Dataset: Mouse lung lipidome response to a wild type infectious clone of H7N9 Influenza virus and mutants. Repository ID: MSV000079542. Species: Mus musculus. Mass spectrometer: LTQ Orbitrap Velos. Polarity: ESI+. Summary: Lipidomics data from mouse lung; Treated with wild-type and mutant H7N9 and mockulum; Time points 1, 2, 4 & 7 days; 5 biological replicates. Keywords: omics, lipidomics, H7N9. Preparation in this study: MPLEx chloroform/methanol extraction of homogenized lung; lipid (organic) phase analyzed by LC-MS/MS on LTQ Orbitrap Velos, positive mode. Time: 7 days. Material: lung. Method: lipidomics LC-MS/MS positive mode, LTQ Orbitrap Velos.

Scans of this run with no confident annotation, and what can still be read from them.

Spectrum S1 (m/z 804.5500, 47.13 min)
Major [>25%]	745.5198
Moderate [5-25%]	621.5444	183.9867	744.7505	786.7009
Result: Ion formula probably C46H79NO8P+. A better scan would help confirm this.

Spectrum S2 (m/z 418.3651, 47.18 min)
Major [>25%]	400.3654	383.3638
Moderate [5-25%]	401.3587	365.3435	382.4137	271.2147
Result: Ion formula probably C27H48NO2+. Much of the strong signal is not assigned to this ion.

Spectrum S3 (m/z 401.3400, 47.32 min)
Major [>25%]	383.3263	365.3178 [C27H41+]	95.0850 [C7H11+]	109.1007 [C8H13+]	159.1158 [C12H15+]	175.1106 [C12H15O+]
Moderate [5-25%]	147.1157 [C11H15+]	135.1160 [C10H15+]	145.1006 [C11H13+]	133.1005 [C10H13+]	253.1930	121.1006 [C9H13+]	271.2041 [C19H27O+]	185.1308 [C14H17+]	111.1162 [C8H15+]	205.1926	161.1313 [C12H17+]	123.1159 [C9H15+]	355.3342 [C26H43+]	177.1261 [C12H17O+]	257.1884 [C18H25O+]	119.0844 [C9H11+]	366.3200	137.1324 [C10H17+]	229.1575 [C16H21O+]	239.1786	213.1627 [C16H21+]	149.1312 [C11H17+]
Result: Ion C27H45O2+, likely [M+H]+ of C27H44O2; structure open. Class: Steroids and steroid derivatives. Confidence 0.90.
Ranked candidates for C27H44O2 [M+H]+: 15% CC(C)CCCC(C)C1CCC2C3CC(O)C4=CC(=O)CCC4(C)C3CCC12C; 8% CC(C)CCCC(C)C1CCC2C3CCC45OC4C(=O)CCC5(C)C3CCC12C; 7% CC(C)CCCC(C)C1CCC2C3C(O)CC4=CCC(=O)CC4(C)C3CCC12C; 70% not listed

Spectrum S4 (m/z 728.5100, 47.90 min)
Major [>25%]	146.9810 [C2H5NaO4P+]	545.4510	669.4424 [C35H67NaO8P+]	523.4687	728.5150 [C38H76NNaO8P+ (precursor)]
Moderate [5-25%]	184.0721
Result: Ion C38H76NNaO8P+, likely [M+Na]+ of C38H76NO8P; structure open. Confidence 0.90.

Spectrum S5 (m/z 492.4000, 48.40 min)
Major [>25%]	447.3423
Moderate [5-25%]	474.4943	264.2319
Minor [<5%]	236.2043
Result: Formula candidates: C30H54NO4+ (score 0.52, explains 55%). The first would be C30H53NO4 as [M+H]+. Assuming C30H54NO4+: assigned ions: 447.3423 C28H47O4+, 264.2319 C17H30NO+. Precursor loses C2H7N to 447.3423.

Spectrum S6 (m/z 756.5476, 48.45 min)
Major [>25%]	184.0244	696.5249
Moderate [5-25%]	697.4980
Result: Ion formula probably C42H79NO8P+. A better scan would help confirm this.

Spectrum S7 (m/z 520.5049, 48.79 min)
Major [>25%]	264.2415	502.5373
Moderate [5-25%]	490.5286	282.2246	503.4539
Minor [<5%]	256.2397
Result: The ion is C34H66NO2+. A better scan would help confirm this. Much of the strong signal is not assigned to this ion.

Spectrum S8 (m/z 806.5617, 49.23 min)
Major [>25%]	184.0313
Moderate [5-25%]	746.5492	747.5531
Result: Ion formula probably C46H81NO8P+. A better scan would help confirm this.
